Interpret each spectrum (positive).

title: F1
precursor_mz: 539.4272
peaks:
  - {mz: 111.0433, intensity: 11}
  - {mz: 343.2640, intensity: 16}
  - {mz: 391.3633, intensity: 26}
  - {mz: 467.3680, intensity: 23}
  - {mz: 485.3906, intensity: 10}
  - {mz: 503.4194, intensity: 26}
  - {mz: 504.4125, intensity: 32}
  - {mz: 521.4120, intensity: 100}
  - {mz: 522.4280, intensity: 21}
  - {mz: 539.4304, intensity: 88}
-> Tentative composition C32H59O6+. This scan alone may not settle the call. tR 1.5 min.

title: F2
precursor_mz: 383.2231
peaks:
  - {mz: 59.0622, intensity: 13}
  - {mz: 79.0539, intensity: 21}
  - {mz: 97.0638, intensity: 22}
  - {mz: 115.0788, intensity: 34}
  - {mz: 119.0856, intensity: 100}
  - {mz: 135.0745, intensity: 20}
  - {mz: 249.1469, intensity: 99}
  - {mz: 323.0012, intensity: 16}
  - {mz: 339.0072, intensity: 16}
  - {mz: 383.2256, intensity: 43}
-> Low-mass fragments fit 119.0856 C9H11+, 79.0539 C6H7+. tR 1.6 min.

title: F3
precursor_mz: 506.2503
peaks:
  - {mz: 83.0504, intensity: 2}
  - {mz: 105.0700, intensity: 30, annotation: "C8H9+"}
  - {mz: 119.0481, intensity: 5, annotation: "C8H7O+"}
  - {mz: 249.1012, intensity: 2}
  - {mz: 249.1125, intensity: 12, annotation: "C14H17O4+"}
  - {mz: 293.1088, intensity: 3}
  - {mz: 365.2656, intensity: 11}
  - {mz: 369.1691, intensity: 11, annotation: "C22H25O5+"}
  - {mz: 383.1492, intensity: 4}
  - {mz: 489.2271, intensity: 100, annotation: "C30H33O6+"}
-> Tentative composition C30H36NO6+. Estimated probability 0.57. tR 1.6 min.

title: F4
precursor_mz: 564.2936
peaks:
  - {mz: 119.0860, intensity: 34, annotation: "C9H11+"}
  - {mz: 133.0658, intensity: 8, annotation: "C9H9O+"}
  - {mz: 135.0803, intensity: 3}
  - {mz: 279.1259, intensity: 6}
  - {mz: 413.1964, intensity: 17, annotation: "C24H29O6+"}
  - {mz: 461.2011, intensity: 4}
  - {mz: 491.1631, intensity: 3}
  - {mz: 547.2707, intensity: 100, annotation: "C33H39O7+"}
  - {mz: 547.3232, intensity: 3}
  - {mz: 564.2966, intensity: 43, annotation: "C33H42NO7+ precursor"}
-> Tentative composition C33H42NO7+. Estimated probability 0.57. tR 1.6 min.

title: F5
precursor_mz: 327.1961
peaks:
  - {mz: 103.0405, intensity: 8}
  - {mz: 119.0856, intensity: 100, annotation: "C9H11+"}
  - {mz: 147.0803, intensity: 6, annotation: "C10H11O+"}
  - {mz: 207.1051, intensity: 8}
  - {mz: 215.0280, intensity: 9}
  - {mz: 220.1213, intensity: 4}
  - {mz: 235.1475, intensity: 12, annotation: "C18H19+"}
  - {mz: 251.0441, intensity: 6}
  - {mz: 253.1590, intensity: 7, annotation: "C18H21O+"}
  - {mz: 327.1927, intensity: 4, annotation: "C21H27O3+ precursor"}
-> Tentative composition C21H27O3+. Estimated probability 0.68. tR 1.6 min.

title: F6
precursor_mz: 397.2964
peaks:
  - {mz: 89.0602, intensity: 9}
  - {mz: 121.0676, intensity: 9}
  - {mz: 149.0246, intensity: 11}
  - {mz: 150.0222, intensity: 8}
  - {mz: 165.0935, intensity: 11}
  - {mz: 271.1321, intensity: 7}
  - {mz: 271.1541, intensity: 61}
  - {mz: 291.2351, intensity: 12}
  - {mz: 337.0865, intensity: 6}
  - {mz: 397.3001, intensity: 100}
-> Low-mass fragments fit 89.0602 C4H9O2+. tR 1.7 min.

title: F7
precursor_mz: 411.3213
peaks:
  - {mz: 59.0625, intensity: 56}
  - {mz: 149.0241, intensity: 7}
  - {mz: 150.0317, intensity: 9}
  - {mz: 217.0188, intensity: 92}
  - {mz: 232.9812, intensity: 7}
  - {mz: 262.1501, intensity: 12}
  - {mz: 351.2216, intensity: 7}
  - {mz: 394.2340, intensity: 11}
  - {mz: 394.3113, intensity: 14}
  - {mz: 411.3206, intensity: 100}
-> The ion is C23H43N2O4+. This ion alone may not settle the call. Some main peaks are unassigned, so the spectrum may be mixed. tR 1.7 min.

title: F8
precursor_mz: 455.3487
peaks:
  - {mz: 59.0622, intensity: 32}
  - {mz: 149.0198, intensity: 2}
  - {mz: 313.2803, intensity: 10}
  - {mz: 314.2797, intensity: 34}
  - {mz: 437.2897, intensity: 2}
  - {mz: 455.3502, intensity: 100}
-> Tentative composition C25H47N2O5+. This ion alone may not settle the call. tR 1.7 min.

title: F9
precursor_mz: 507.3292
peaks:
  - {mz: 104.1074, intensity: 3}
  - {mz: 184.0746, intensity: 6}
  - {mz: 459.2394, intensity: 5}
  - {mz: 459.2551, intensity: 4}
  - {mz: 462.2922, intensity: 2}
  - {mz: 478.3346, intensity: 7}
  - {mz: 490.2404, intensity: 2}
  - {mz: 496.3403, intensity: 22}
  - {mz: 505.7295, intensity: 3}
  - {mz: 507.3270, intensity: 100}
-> Tentative composition C27H48NaO7+. This ion alone may not settle the call. tR 1.7 min.

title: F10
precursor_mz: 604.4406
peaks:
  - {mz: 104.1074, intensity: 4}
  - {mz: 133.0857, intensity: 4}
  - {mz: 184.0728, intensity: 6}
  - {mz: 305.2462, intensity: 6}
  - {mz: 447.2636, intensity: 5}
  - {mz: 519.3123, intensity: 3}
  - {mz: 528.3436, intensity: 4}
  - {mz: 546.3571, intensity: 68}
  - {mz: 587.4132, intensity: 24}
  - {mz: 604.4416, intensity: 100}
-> Tentative composition C32H62NO9+. tR 1.7 min.

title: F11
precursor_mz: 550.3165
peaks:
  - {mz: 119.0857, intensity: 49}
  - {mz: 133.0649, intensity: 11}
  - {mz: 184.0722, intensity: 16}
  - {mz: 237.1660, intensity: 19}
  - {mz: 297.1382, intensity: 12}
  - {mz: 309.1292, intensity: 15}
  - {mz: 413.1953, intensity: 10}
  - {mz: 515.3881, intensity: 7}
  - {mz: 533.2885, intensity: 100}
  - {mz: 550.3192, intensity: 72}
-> Formula candidates: C28H49NNaO6S+ (82% of fragment height). Neutral losses: NH3 to 533.2885. Low-mass fragments fit 119.0857 C9H11+. tR 1.8 min.

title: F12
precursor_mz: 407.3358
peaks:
  - {mz: 89.0596, intensity: 15}
  - {mz: 133.0849, intensity: 20}
  - {mz: 177.1134, intensity: 8}
  - {mz: 195.0362, intensity: 8}
  - {mz: 208.0327, intensity: 8}
  - {mz: 224.0664, intensity: 9}
  - {mz: 239.1487, intensity: 74, annotation: "C10H23O6+"}
  - {mz: 253.2469, intensity: 8}
  - {mz: 347.1891, intensity: 14}
  - {mz: 407.3363, intensity: 100, annotation: "C22H47O6+ precursor"}
-> [M+H]+ of C22H46O6; a weak lead is Laureth-5, CCCCCCCCCCCCOCCOCCOCCOCCOCCO or something close to it. This scan alone may not settle the call. Estimated probability 0.61. tR 1.8 min.
Chance of each structure for C22H46O6 [M+H]+: Laureth-5, CCCCCCCCCCCCOCCOCCOCCOCCOCCO 0.38; CCCCCCCCC(C)CCOCCOCCOCCOCCOCCO 0.03; other 0.59

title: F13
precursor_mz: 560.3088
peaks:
  - {mz: 104.1076, intensity: 4, annotation: "C5H14NO+"}
  - {mz: 133.0854, intensity: 1}
  - {mz: 162.9510, intensity: 1}
  - {mz: 305.2463, intensity: 1, annotation: "C20H33O2+"}
  - {mz: 321.2123, intensity: 1}
  - {mz: 403.2372, intensity: 1}
  - {mz: 501.2393, intensity: 18, annotation: "C23H43KO7P+"}
  - {mz: 504.2759, intensity: 2}
  - {mz: 543.3875, intensity: 5}
  - {mz: 560.3102, intensity: 100, annotation: "C26H52KNO7P+ precursor"}
-> Probably LPC 18:1, C26H52NO7P, as [M+K]+. Estimated probability 0.74. tR 1.9 min.

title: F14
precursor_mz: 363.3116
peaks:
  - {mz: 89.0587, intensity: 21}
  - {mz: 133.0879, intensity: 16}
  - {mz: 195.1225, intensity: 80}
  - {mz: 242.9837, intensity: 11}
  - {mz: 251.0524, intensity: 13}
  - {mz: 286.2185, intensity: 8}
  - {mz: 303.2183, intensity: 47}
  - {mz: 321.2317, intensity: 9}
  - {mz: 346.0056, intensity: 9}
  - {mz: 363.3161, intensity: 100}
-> Low-mass fragments fit 89.0587 C4H9O2+. Often a marker: 89.0587 (polyethylene glycol unit); isomers are possible. tR 1.9 min.

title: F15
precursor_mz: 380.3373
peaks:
  - {mz: 89.0600, intensity: 18}
  - {mz: 107.0701, intensity: 2}
  - {mz: 133.0855, intensity: 19}
  - {mz: 151.0950, intensity: 5}
  - {mz: 177.1116, intensity: 6}
  - {mz: 195.1223, intensity: 100, annotation: "C8H19O5+"}
  - {mz: 320.1978, intensity: 7}
  - {mz: 338.2073, intensity: 1}
  - {mz: 363.3102, intensity: 73, annotation: "C20H43O5+"}
  - {mz: 380.3397, intensity: 29, annotation: "C20H46NO5+ precursor"}
-> Likely 3,6,9,12-Tetraoxatetracosan-1-ol, CCCCCCCCCCCCOCCOCCOCCOCCO or a close isomer (C20H42O5, [M+NH4]+). Likely class: Organooxygen compounds. Estimated probability 0.79. tR 1.9 min.
Chance of each structure for C20H42O5 [M+NH4]+: 3,6,9,12-Tetraoxatetracosan-1-ol, CCCCCCCCCCCCOCCOCCOCCOCCO 0.79; 2-[2-[2-[2-(3-methylundecoxy)ethoxy]ethoxy]ethoxy]ethanol, CCCCCCCCC(C)CCOCCOCCOCCOCCO 0.04; other 0.17

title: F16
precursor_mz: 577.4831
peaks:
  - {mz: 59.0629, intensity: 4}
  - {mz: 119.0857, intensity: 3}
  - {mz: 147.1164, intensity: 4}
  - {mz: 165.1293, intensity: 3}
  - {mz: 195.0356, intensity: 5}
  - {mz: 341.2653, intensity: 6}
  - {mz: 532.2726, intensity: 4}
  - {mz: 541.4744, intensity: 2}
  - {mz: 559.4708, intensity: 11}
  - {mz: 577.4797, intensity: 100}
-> Tentative composition C36H65O5+. tR 2.0 min.

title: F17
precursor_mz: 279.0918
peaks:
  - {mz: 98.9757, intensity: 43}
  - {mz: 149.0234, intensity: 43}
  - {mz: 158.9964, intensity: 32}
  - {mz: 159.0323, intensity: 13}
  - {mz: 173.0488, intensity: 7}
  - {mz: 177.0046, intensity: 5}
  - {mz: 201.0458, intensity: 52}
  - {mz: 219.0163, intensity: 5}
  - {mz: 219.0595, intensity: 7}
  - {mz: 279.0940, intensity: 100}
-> [M+H]+ of C18H15OP: Triphenylphosphine oxide, O=P(c1ccccc1)(c1ccccc1)c1ccccc1, or an isomer much like it. tR 2.0 min.

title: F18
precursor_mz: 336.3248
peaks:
  - {mz: 69.0716, intensity: 7}
  - {mz: 81.0728, intensity: 9}
  - {mz: 133.1012, intensity: 9, annotation: "C10H13+"}
  - {mz: 147.1162, intensity: 6, annotation: "C11H15+"}
  - {mz: 149.1360, intensity: 6}
  - {mz: 151.0984, intensity: 11}
  - {mz: 179.1814, intensity: 6}
  - {mz: 301.2976, intensity: 13}
  - {mz: 319.3006, intensity: 66, annotation: "C22H39O+"}
  - {mz: 336.3267, intensity: 100, annotation: "C22H42NO+ precursor"}
-> Tentative composition C22H42NO+. Estimated probability 0.89. tR 2.1 min.

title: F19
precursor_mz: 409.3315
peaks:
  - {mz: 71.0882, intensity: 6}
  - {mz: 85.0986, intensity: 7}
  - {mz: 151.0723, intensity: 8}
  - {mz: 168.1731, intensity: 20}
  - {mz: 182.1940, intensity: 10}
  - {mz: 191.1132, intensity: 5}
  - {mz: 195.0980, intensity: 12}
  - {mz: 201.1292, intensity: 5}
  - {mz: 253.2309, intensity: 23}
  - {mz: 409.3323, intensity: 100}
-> Tentative composition C25H45O4+. This scan alone may not settle the call. tR 2.1 min.

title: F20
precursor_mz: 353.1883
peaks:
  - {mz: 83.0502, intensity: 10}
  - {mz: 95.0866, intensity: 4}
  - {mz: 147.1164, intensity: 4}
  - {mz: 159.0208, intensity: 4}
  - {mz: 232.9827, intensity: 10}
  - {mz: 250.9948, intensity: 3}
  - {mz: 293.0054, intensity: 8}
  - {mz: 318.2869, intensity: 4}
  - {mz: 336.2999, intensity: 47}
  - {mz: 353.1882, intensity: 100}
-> Low-mass fragments fit 95.0866 C7H11+, 83.0502 C5H7O+. tR 2.1 min.

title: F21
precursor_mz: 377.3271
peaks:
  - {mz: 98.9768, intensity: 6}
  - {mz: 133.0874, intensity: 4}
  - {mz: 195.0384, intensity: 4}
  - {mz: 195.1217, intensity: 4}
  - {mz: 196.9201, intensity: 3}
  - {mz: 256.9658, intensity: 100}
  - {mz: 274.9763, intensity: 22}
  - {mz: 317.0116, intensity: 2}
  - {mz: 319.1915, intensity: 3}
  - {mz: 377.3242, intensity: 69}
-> Tentative composition C21H45O5+. Some main peaks are unassigned, so the spectrum may be mixed. tR 2.1 min.

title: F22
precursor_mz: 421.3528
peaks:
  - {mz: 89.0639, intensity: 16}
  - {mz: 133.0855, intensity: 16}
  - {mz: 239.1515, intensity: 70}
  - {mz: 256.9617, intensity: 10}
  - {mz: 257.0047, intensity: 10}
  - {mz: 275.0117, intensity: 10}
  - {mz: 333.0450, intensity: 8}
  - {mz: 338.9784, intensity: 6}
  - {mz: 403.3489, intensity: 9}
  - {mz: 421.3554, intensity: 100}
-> The ion is C23H49O6+. This scan alone may not settle the call. tR 2.2 min.

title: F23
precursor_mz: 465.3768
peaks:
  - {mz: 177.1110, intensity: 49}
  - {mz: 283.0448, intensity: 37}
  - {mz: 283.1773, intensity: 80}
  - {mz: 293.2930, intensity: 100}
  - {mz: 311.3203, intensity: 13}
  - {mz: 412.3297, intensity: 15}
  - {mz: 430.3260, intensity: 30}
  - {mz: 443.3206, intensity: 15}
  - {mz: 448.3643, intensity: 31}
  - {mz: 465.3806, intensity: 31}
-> Tentative composition C25H53O7+. tR 2.2 min.

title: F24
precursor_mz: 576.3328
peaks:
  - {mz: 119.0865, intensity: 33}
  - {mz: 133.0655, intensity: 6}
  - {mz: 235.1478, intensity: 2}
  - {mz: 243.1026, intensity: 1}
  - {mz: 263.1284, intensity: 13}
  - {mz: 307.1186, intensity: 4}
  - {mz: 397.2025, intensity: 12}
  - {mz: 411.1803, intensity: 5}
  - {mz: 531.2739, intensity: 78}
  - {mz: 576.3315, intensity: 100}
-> Formula candidates: C35H46NO6+ (100% of fragment height). Neutral losses: C2H7N to 531.2739. Low-mass fragments fit 119.0865 C9H11+. tR 2.2 min.

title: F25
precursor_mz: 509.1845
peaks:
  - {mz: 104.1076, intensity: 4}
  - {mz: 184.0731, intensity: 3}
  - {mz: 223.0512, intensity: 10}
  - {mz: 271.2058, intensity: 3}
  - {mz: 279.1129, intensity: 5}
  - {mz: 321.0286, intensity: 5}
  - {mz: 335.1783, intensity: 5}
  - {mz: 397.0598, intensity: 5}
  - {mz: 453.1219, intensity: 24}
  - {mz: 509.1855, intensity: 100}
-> Neutral losses: C4H8 to 453.1219. Low-mass fragments fit 104.1076 C5H14NO+. Often a marker: 104.1076 (choline); isomers are possible. tR 2.2 min.

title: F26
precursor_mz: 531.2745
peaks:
  - {mz: 91.0545, intensity: 1}
  - {mz: 119.0854, intensity: 56, annotation: "C9H11+"}
  - {mz: 133.0643, intensity: 10, annotation: "C9H9O+"}
  - {mz: 235.1470, intensity: 3, annotation: "C18H19+"}
  - {mz: 243.1020, intensity: 2}
  - {mz: 263.1269, intensity: 5, annotation: "C15H19O4+"}
  - {mz: 307.1178, intensity: 4, annotation: "C16H19O6+"}
  - {mz: 397.2001, intensity: 8, annotation: "C24H29O5+"}
  - {mz: 411.1800, intensity: 6, annotation: "C24H27O6+"}
  - {mz: 531.2737, intensity: 100, annotation: "C33H39O6+ precursor"}
-> Tentative composition C33H39O6+. This ion alone may not settle the call. Estimated probability 0.88. tR 2.3 min.

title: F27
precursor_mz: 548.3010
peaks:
  - {mz: 119.0855, intensity: 57, annotation: "C9H11+"}
  - {mz: 133.0645, intensity: 12, annotation: "C9H9O+"}
  - {mz: 235.1481, intensity: 3}
  - {mz: 243.1015, intensity: 2}
  - {mz: 263.1275, intensity: 20, annotation: "C15H19O4+"}
  - {mz: 307.1176, intensity: 7, annotation: "C16H19O6+"}
  - {mz: 397.2008, intensity: 18, annotation: "C24H29O5+"}
  - {mz: 411.1793, intensity: 11, annotation: "C24H27O6+"}
  - {mz: 531.2728, intensity: 100, annotation: "C33H39O6+"}
  - {mz: 548.3002, intensity: 21, annotation: "C33H42NO6+ precursor"}
-> Likely formula C33H38O6 ([M+NH4]+, ion C33H42NO6+). Estimated probability 0.90. tR 2.3 min.

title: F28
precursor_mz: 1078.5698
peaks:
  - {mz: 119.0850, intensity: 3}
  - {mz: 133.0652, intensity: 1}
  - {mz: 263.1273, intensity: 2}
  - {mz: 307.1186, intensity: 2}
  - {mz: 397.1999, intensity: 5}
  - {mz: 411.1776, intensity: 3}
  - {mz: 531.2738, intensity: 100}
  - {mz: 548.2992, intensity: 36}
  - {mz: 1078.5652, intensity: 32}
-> Tentative composition C66H80NO12+. This ion alone may not settle the call. Some main peaks are unassigned, so the spectrum may be mixed. tR 2.3 min.

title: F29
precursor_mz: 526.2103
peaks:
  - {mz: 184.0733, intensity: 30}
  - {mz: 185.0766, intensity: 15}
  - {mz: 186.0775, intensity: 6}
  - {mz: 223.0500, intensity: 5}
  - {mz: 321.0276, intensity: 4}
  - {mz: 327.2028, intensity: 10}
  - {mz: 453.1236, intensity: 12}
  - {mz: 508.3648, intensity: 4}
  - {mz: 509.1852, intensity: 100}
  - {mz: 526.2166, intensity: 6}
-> Neutral losses: NH3 to 509.1852. tR 2.3 min.

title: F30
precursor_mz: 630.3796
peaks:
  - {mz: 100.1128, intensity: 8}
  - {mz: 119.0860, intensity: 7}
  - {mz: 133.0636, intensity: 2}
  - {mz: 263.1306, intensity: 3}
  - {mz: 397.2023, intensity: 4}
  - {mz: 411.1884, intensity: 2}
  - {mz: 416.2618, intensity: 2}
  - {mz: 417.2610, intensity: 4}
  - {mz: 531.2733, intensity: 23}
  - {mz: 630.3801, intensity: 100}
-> Low-mass fragments fit 119.0860 C9H11+, 100.1128 C6H14N+. tR 2.3 min.

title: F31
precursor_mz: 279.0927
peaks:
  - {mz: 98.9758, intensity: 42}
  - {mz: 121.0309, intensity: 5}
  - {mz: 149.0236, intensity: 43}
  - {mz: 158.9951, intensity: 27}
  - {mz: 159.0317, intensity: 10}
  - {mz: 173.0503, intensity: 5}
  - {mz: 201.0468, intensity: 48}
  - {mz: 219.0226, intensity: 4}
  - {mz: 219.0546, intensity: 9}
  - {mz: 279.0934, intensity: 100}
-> [M+H]+ of C18H15OP: Triphenylphosphine oxide, O=P(c1ccccc1)(c1ccccc1)c1ccccc1, or an isomer much like it. tR 2.4 min.

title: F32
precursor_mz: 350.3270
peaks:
  - {mz: 57.0725, intensity: 1}
  - {mz: 85.1029, intensity: 1}
  - {mz: 89.0602, intensity: 25}
  - {mz: 107.0692, intensity: 2}
  - {mz: 133.0854, intensity: 9}
  - {mz: 151.0965, intensity: 100, annotation: "C6H15O4+"}
  - {mz: 333.2998, intensity: 37, annotation: "C19H41O4+"}
  - {mz: 350.3281, intensity: 20, annotation: "C19H44NO4+ precursor"}
-> [M+NH4]+ of C19H40O4; a weak lead is 2-[2-(2-tridecoxyethoxy)ethoxy]ethanol, CCCCCCCCCCCCCOCCOCCOCCO or something close to it. Likely class: Organooxygen compounds. Estimated probability 0.51. tR 2.4 min.
Chance of each structure for C19H40O4 [M+NH4]+: 2-[2-(2-tridecoxyethoxy)ethoxy]ethanol, CCCCCCCCCCCCCOCCOCCOCCO 0.51; other 0.49

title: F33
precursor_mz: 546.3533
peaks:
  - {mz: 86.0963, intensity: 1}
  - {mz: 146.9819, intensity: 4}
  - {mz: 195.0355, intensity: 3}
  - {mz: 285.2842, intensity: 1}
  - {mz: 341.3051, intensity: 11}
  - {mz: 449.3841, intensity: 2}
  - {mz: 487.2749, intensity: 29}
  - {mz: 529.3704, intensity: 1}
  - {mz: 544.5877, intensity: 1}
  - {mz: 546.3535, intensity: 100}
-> Probably LPC 18:0, C26H54NO7P, as [M+Na]+. tR 2.4 min.

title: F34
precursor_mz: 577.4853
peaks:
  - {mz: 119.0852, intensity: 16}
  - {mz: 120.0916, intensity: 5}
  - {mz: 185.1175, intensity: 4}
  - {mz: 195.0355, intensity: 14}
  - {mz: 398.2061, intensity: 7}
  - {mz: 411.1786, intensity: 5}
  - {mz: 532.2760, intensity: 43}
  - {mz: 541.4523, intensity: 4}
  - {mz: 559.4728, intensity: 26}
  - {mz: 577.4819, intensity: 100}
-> The ion is C36H65O5+. This scan alone may not settle the call. tR 2.4 min.

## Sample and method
Organism: Homo sapiens
Study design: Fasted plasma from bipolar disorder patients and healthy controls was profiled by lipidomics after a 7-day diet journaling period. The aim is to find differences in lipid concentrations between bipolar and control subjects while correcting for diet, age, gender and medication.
Clinical group: healthy control
Material: fasted plasma
Method: positive mode QTOF
Study: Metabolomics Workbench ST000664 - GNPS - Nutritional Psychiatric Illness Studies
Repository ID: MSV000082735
